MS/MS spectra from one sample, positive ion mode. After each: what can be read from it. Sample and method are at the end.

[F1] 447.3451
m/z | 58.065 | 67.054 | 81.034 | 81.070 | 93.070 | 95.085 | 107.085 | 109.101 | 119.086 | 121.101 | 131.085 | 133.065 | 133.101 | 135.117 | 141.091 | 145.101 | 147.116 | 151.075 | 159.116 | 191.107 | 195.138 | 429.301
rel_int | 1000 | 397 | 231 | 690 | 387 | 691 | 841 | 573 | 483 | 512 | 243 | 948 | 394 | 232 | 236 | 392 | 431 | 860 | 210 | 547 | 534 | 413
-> Tentative composition C28H47O4+. A better scan would help confirm this. Estimated probability 0.72. RT 5.4 min.
Assigned peaks: 67.054: C5H7+; 81.034: C5H5O+; 81.070: C6H9+; 93.070: C7H9+; 95.085: C7H11+; 107.085: C8H11+; 109.101: C8H13+; 119.086: C9H11+; 121.101: C9H13+; 131.085: C10H11+; 133.065: C9H9O+; 133.101: C10H13+; 135.117: C10H15+; 141.091: C8H13O2+; 145.101: C11H13+; 147.116: C11H15+; 151.075: C9H11O2+; 159.116: C12H15+; 191.107: C12H15O2+; 195.138: C12H19O2+

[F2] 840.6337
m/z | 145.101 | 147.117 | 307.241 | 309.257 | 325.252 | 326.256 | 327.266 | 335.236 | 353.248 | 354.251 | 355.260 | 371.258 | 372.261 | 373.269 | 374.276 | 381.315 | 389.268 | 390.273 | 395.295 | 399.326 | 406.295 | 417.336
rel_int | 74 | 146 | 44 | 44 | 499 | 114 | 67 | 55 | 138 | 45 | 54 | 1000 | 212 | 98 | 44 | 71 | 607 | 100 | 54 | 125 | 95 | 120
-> Fragments with one fitting formula: 147.117 C11H15+, 145.101 C11H13+. RT 5.5 min.

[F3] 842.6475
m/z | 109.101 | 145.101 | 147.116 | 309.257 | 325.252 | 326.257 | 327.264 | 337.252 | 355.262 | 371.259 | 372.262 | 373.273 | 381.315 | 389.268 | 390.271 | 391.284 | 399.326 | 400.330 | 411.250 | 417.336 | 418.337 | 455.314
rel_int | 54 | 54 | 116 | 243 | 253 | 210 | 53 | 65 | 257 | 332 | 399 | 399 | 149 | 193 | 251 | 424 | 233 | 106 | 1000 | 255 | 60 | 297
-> Fragments with one fitting formula: 147.116 C11H15+, 145.101 C11H13+, 109.101 C8H13+. RT 5.5 min.

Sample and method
Source: Homo sapiens
Instrument: Q Exactive
Preparation in this study: Fecal samples (200 mg in 1 ml) extracted and analysed by C18 reversed-phase UHPLC on a Thermo Q Exactive in positive mode.
Study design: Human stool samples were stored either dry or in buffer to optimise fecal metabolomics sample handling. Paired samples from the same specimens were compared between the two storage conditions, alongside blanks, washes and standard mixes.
Treatment: stored dry (no buffer)
Material: stool
Method: C18 RP UHPLC positive, Q Exactive
Study: Neurogerm Core buffer-stored samples.
